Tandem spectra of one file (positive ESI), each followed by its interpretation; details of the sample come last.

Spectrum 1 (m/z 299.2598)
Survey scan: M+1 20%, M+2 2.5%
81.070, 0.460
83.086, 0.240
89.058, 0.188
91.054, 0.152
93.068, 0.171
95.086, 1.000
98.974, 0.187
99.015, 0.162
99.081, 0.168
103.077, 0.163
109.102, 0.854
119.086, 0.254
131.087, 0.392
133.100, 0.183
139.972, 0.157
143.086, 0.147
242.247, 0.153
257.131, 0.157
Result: Likely formula C18H34O3 ([M+H]+, ion C18H35O3+). Retention time: 907 s.
Peak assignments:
- 81.070 C6H9+
- 83.086 C6H11+
- 91.054 C7H7+
- 95.086 C7H11+
- 99.081 C6H11O+
- 109.102 C8H13+ (C10H22O3 lost)
- 119.086 C9H11+ (C9H24O3 lost)

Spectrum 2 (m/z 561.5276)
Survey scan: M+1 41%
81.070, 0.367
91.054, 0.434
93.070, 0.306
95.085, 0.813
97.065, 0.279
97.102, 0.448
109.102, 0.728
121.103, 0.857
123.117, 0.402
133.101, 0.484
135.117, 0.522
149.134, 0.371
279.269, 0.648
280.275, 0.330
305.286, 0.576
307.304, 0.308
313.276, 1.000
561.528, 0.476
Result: Candidate ion formulas, none certain: C37H69O3+ (88% of fragment height). Under C37H69O3+: assigned ions: 313.276 C19H37O3+, 305.286 C21H37O+, 279.269 C19H35O+, 149.134 C11H17+, 135.117 C10H15+, 133.101 C10H13+, 123.117 C9H15+, 121.103 C9H13+, 109.102 C8H13+, 97.102 C7H13+, 97.065 C6H9O+, 95.085 C7H11+, 93.070 C7H9+, 91.054 C7H7+, 81.070 C6H9+. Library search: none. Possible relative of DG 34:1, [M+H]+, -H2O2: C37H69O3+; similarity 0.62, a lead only. Retention time: 907 s.

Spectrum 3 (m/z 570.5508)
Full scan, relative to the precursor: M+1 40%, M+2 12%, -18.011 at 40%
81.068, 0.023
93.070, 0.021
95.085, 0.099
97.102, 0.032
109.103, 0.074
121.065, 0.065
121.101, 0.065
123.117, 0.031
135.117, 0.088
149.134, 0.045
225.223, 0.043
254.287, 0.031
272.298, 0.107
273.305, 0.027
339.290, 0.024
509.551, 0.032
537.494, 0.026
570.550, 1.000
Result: Low-mass fragments fit 149.134 C11H17+, 135.117 C10H15+, 123.117 C9H15+, 121.101 C9H13+, 109.103 C8H13+, 97.102 C7H13+, 93.070 C7H9+. No confident formula. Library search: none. Retention time: 908 s.

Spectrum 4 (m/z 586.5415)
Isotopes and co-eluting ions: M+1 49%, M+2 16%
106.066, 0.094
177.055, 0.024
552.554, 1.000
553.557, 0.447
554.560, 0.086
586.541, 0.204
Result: Likely inorganic or metal-containing ion. Retention time: 908 s.

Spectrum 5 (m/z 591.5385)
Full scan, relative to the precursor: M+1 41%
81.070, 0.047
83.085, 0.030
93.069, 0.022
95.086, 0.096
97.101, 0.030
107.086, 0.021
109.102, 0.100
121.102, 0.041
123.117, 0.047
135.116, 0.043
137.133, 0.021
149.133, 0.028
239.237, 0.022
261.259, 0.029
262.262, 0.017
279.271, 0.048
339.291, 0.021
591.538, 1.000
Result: Likely formula C38H72O5 ([M+H-H2O]+, ion C38H71O4+). Likely class: Glycerolipids. Retention time: 908 s.
Peak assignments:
- 81.070 C6H9+
- 83.085 C6H11+
- 93.069 C7H9+
- 95.086 C7H11+
- 97.101 C7H13+
- 107.086 C8H11+
- 109.102 C8H13+
- 121.102 C9H13+
- 123.117 C9H15+
- 135.116 C10H15+
- 137.133 C10H17+
- 149.133 C11H17+
- 239.237 C16H31O+
- 261.259 C19H33+
- 279.271 C19H35O+
- 339.291 C21H39O3+
- 591.538 C38H71O4+ (precursor)

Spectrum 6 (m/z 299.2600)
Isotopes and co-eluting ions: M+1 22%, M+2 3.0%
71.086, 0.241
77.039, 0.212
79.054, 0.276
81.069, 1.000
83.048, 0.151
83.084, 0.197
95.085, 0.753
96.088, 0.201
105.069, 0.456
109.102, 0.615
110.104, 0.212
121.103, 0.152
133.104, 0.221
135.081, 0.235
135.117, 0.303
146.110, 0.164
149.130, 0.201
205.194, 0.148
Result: Likely formula C18H34O3 ([M+H]+, ion C18H35O3+). Retention time: 909 s.
Peak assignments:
- 71.086 C5H11+
- 77.039 C6H5+
- 79.054 C6H7+
- 81.069 C6H9+
- 95.085 C7H11+
- 105.069 C8H9+ (C10H26O3 lost)
- 109.102 C8H13+ (C10H22O3 lost)
- 135.081 C9H11O+ (C9H24O2 lost)
- 135.117 C10H15+ (C8H20O3 lost)
- 146.110 C11H14+•

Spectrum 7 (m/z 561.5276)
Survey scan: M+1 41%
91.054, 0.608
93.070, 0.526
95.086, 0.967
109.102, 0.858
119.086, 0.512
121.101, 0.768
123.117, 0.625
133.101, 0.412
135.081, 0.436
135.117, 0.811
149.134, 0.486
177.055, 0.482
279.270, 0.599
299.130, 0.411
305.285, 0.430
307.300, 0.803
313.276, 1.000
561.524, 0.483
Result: Candidate ion formulas, none certain: C37H69O3+ (87% of fragment height). Under C37H69O3+: main product ions: 313.276 C19H37O3+, 307.300 C21H39O+, 305.285 C21H37O+, 279.270 C19H35O+, 135.117 C10H15+, 135.081 C9H11O+, 133.101 C10H13+, 123.117 C9H15+, 121.101 C9H13+, 119.086 C9H11+, 109.102 C8H13+, 95.086 C7H11+, 93.070 C7H9+, 91.054 C7H7+. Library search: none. Retention time: 909 s.

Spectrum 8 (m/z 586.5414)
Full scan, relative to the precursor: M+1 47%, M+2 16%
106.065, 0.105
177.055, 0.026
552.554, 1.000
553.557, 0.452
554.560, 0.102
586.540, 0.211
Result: Likely inorganic or metal-containing ion. Retention time: 910 s.

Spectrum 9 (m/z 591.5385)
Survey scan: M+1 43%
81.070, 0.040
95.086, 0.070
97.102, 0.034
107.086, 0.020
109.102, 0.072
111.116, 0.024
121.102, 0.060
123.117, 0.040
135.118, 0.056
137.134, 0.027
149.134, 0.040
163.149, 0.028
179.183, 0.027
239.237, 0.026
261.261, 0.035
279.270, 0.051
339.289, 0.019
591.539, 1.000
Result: Likely formula C38H72O5 ([M+H-H2O]+, ion C38H71O4+). Likely class: Glycerolipids. A better scan would help confirm this. Retention time: 910 s.
Peak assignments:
- 81.070 C6H9+
- 95.086 C7H11+
- 97.102 C7H13+
- 107.086 C8H11+
- 109.102 C8H13+
- 121.102 C9H13+
- 123.117 C9H15+
- 135.118 C10H15+
- 137.134 C10H17+
- 149.134 C11H17+
- 163.149 C12H19+
- 239.237 C16H31O+
- 279.270 C19H35O+
- 339.289 C21H39O3+
- 591.539 C38H71O4+ (precursor)

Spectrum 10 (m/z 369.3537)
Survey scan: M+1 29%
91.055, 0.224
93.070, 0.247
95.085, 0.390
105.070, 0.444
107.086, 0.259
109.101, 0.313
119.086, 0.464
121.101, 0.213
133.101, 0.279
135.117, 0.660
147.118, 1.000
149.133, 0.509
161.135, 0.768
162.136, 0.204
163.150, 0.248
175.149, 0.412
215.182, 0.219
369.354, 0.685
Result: [M+H-2H2O]+ of C27H48O2; a weak lead is 5beta-cholestane-3alpha,7alpha-diol, CC(C)CCCC(C)C1CCC2C3C(O)CC4CC(O)CCC4(C)C3CCC12C or something close to it. Likely class: Steroids and steroid derivatives. Retention time: 910 s.
Ranked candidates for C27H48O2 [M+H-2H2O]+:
- 5-beta-cholestan-3-beta,6-beta-diol, CC(C)CCCC(C)C1CCC2C3CC(O)C4CC(O)CCC4(C)C3CCC12C: 13%
- CC(C)CCCC(C)C1CCC2C3CCC4CC(O)CC(O)C4(C)C3CCC12C: 6%
- 5beta-cholestane-3alpha,7alpha-diol, CC(C)CCCC(C)C1CCC2C3C(O)CC4CC(O)CCC4(C)C3CCC12C: 5%
- 5alpha-Hydroxycholesterol, CC(C)CCCC(C)C1CCC2C3CCC4(O)CC(O)CCC4(C)C3CCC12C: 5%
- other: 71%
Peak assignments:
- 91.055 C7H7+
- 93.070 C7H9+
- 95.085 C7H11+
- 105.070 C8H9+
- 107.086 C8H11+
- 109.101 C8H13+
- 119.086 C9H11+
- 121.101 C9H13+
- 133.101 C10H13+
- 135.117 C10H15+
- 147.118 C11H15+
- 149.133 C11H17+
- 175.149 C13H19+ (C14H26 lost)
- 215.182 C16H23+ (C11H22 lost)
- 369.354 C27H45+ (precursor)

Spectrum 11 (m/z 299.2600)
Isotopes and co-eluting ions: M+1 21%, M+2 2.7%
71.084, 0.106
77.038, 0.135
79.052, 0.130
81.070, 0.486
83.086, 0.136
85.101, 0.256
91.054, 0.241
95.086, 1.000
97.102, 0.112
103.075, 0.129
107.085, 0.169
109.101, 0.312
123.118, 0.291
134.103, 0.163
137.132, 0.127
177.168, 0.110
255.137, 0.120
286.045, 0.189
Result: Likely formula C18H34O3 ([M+H]+, ion C18H35O3+). Retention time: 910 s.
Peak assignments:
- 77.038 C6H5+
- 81.070 C6H9+
- 83.086 C6H11+
- 85.101 C6H13+
- 91.054 C7H7+
- 95.086 C7H11+
- 97.102 C7H13+
- 103.075 C5H11O2+ (C13H24O lost)
- 107.085 C8H11+ (C10H24O3 lost)
- 109.101 C8H13+ (C10H22O3 lost)

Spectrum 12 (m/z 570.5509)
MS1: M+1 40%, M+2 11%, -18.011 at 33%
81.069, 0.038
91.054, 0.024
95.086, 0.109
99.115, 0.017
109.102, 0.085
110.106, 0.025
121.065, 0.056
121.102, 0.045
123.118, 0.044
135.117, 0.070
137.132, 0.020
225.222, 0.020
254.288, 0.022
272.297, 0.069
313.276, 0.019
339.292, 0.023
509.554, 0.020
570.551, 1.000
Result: Candidate ion formulas, none certain: C35H72NO4+ (73% of fragment height). Under C35H72NO4+: main product ions: 313.276 C19H37O3+, 272.297 C17H38NO+, 225.222 C15H29O+, 135.117 C10H15+, 123.118 C9H15+, 121.102 C9H13+, 121.065 C8H9O+, 109.102 C8H13+, 95.086 C7H11+, 91.054 C7H7+, 81.069 C6H9+. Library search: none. Retention time: 911 s.

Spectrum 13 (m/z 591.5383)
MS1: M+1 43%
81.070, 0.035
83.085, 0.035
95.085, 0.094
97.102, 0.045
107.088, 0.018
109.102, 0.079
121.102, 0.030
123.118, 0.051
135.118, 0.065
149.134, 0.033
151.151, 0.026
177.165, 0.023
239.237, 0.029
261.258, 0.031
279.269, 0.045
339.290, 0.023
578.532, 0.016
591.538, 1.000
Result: Likely formula C38H72O5 ([M+H-H2O]+, ion C38H71O4+). Likely class: Glycerolipids. A better scan would help confirm this. Retention time: 912 s.
Peak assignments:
- 81.070 C6H9+
- 83.085 C6H11+
- 95.085 C7H11+
- 97.102 C7H13+
- 109.102 C8H13+
- 121.102 C9H13+
- 135.118 C10H15+
- 177.165 C13H21+
- 239.237 C16H31O+
- 261.258 C19H33+
- 279.269 C19H35O+
- 339.290 C21H39O3+
- 591.538 C38H71O4+ (precursor)

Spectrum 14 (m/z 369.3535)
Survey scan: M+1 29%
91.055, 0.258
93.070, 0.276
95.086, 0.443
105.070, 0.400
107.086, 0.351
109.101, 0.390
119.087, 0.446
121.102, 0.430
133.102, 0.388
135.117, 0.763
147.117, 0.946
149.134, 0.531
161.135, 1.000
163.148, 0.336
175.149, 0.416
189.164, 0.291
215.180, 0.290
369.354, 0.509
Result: Ion formula C27H45+; adduct and structure open. Likely class: Steroids and steroid derivatives. Retention time: 912 s.
Peak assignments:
- 91.055 C7H7+
- 93.070 C7H9+
- 95.086 C7H11+
- 105.070 C8H9+
- 107.086 C8H11+
- 109.101 C8H13+
- 119.087 C9H11+
- 121.102 C9H13+
- 133.102 C10H13+
- 135.117 C10H15+
- 147.117 C11H15+
- 149.134 C11H17+
- 163.148 C12H19+
- 175.149 C13H19+ (C14H26 lost)
- 189.164 C14H21+ (C13H24 lost)
- 215.180 C16H23+ (C11H22 lost)
- 369.354 C27H45+ (precursor)

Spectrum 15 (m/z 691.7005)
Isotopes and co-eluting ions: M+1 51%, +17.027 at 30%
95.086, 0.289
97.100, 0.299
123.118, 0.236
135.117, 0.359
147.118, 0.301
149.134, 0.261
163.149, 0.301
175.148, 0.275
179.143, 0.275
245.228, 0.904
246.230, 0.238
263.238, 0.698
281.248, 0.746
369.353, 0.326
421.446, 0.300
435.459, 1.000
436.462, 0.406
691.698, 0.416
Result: Candidate ion formulas, none certain: C46H91O3+ (78% of fragment height). Top candidate: [M+H]+ of C46H90O3. Under C46H91O3+: fragments: 435.459 C30H59O+, 369.353 C27H45+, 281.248 C18H33O2+, 263.238 C18H31O+, 245.228 C18H29+, 179.143 C12H19O+, 175.148 C13H19+, 163.149 C12H19+, 149.134 C11H17+, 147.118 C11H15+, 135.117 C10H15+, 123.118 C9H15+, 95.086 C7H11+. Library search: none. Retention time: 912 s.

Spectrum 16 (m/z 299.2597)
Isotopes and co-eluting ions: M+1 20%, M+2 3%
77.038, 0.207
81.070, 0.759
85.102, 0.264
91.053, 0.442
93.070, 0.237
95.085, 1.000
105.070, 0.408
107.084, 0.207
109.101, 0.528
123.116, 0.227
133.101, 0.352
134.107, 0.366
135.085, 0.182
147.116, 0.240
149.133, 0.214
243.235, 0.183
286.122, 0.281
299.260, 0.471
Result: Tentative composition C18H35O3+. Retention time: 912 s.

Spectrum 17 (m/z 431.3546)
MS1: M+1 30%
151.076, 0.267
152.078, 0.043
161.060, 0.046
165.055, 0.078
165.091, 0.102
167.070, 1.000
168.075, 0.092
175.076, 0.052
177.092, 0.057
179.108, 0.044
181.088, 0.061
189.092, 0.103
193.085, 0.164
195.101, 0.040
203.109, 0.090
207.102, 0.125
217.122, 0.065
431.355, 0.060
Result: Likely formula C28H46O3 ([M+H]+, ion C28H47O3+). Retention time: 912 s.
Ranked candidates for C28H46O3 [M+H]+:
- CC1=C(C)C2=C(CCC(C)(CCCC(C)CCCC(C)CCCC(C)C)O2)C(=O)C1=O: 11%
- CC(=CCC1=C(O)C(C)=C(C)C(=O)C1=O)CCCC(C)CCCC(C)CCCC(C)C: 6%
- Cc1c(O)cc2c(c1C)OC(C)(CCCC(C)CCCC(C)CCCC(C)C)CC2=O: 5%
- Cc1c(O)cc2c(c1C=O)OC(C)(CCCC(C)CCCC(C)CCCC(C)C)CC2: 3%
- other: 75%
Peak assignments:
- 151.076 C9H11O2+
- 161.060 C10H9O2+
- 165.055 C9H9O3+
- 165.091 C10H13O2+
- 167.070 C9H11O3+
- 175.076 C11H11O2+
- 177.092 C11H13O2+
- 179.108 C11H15O2+
- 189.092 C12H13O2+
- 193.085 C11H13O3+
- 207.102 C12H15O3+
- 217.122 C14H17O2+
- 431.355 C28H47O3+ (precursor)

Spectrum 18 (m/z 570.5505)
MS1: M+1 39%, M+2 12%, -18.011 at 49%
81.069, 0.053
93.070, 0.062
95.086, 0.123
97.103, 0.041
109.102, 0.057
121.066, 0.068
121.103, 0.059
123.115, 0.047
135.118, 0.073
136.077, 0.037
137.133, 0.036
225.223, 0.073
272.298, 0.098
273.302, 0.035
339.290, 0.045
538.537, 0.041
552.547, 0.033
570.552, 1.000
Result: Low-mass fragments fit 137.133 C10H17+, 135.118 C10H15+, 121.066 C8H9O+, 109.102 C8H13+, 95.086 C7H11+, 93.070 C7H9+. No confident formula. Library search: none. Retention time: 913 s.

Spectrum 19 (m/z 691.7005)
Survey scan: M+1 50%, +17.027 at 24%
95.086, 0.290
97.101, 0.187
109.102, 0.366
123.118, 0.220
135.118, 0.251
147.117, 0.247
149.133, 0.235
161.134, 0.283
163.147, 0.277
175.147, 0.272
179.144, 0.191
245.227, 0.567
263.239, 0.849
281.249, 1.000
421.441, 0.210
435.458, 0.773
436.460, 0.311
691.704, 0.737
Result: Candidate ion formulas, none certain: C46H91O3+ (77% of fragment height). Top candidate: [M+H]+ of C46H90O3. Under C46H91O3+: fragments: 435.458 C30H59O+, 421.441 C29H57O+, 281.249 C18H33O2+, 263.239 C18H31O+, 245.227 C18H29+, 179.144 C12H19O+, 149.133 C11H17+, 147.117 C11H15+, 135.118 C10H15+, 123.118 C9H15+, 109.102 C8H13+, 97.101 C7H13+, 95.086 C7H11+. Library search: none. Retention time: 914 s.

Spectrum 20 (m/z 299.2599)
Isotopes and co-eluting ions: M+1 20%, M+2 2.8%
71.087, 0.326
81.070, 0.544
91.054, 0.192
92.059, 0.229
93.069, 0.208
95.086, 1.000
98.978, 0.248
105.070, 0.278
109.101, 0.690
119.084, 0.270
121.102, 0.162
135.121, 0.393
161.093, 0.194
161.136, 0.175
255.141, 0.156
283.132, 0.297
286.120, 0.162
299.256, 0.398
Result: Ion formula C18H35O3+; adduct and structure open. Retention time: 914 s.

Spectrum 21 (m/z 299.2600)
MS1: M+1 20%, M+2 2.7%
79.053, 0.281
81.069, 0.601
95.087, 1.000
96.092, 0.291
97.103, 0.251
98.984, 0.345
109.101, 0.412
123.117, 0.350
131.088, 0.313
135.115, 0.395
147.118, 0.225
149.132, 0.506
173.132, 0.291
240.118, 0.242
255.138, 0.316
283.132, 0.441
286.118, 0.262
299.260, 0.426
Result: Ion formula C18H35O3+; adduct and structure open. Retention time: 916 s.

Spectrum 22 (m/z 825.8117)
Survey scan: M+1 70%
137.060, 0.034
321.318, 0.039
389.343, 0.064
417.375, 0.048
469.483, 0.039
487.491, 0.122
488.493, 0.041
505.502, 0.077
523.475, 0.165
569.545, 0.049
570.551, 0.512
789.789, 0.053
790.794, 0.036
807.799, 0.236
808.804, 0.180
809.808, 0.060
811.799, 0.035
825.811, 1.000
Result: Losses from the precursor: H2O to 807.799, 2 H2O to 789.789. No confident formula. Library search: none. Retention time: 916 s.

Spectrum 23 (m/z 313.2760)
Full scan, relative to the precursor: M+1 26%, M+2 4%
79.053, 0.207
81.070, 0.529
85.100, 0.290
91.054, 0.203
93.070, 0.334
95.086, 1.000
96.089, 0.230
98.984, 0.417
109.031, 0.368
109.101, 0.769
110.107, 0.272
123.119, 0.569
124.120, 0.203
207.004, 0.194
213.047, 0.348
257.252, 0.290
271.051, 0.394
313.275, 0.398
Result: Ion formula C19H37O3+; adduct and structure open. Retention time: 917 s.

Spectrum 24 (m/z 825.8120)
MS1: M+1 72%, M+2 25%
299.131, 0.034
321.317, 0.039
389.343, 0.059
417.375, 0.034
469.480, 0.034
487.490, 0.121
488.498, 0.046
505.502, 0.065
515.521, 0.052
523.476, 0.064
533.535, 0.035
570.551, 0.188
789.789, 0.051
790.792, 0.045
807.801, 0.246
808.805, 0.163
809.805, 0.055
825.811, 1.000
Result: Losses from the precursor: H2O to 807.801, 2 H2O to 789.789. No confident formula. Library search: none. Retention time: 918 s.

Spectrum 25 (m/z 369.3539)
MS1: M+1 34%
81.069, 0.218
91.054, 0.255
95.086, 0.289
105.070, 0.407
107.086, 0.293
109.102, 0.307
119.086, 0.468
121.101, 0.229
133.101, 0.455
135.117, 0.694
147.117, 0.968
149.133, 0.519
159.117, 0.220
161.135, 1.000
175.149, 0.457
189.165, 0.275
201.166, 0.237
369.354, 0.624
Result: Ion formula C27H45+; adduct and structure open. Likely class: Steroids and steroid derivatives. Retention time: 918 s.
Peak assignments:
- 81.069 C6H9+
- 91.054 C7H7+
- 95.086 C7H11+
- 105.070 C8H9+
- 107.086 C8H11+
- 109.102 C8H13+
- 119.086 C9H11+
- 121.101 C9H13+
- 133.101 C10H13+
- 135.117 C10H15+
- 147.117 C11H15+
- 149.133 C11H17+
- 159.117 C12H15+
- 175.149 C13H19+ (C14H26 lost)
- 189.165 C14H21+ (C13H24 lost)
- 201.166 C15H21+ (C12H24 lost)
- 369.354 C27H45+ (precursor)
